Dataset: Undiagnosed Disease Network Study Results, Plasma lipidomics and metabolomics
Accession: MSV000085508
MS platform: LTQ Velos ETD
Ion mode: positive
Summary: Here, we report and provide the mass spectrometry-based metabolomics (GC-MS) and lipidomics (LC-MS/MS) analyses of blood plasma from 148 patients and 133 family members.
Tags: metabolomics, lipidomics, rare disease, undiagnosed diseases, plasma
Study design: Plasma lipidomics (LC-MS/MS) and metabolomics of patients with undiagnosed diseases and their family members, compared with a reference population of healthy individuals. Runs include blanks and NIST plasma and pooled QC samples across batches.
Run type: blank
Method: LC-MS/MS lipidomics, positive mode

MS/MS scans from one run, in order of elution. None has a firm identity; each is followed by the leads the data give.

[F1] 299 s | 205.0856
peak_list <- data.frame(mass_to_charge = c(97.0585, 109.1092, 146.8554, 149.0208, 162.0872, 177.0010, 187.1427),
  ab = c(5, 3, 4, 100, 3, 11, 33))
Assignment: Tentative composition C12H13O3+. Some main peaks are unassigned, so the spectrum may be mixed.

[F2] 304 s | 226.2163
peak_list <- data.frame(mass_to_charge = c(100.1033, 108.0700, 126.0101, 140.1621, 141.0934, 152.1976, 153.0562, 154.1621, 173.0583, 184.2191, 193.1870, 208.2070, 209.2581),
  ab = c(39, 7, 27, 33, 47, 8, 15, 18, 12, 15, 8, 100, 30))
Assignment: Tentative composition C14H28NO+. Some main peaks are unassigned, so the spectrum may be mixed.

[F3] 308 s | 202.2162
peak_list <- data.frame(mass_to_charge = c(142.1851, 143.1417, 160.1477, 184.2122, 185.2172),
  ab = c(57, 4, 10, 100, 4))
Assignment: Tentative composition C12H28NO+. Some main peaks are unassigned, so the spectrum may be mixed.
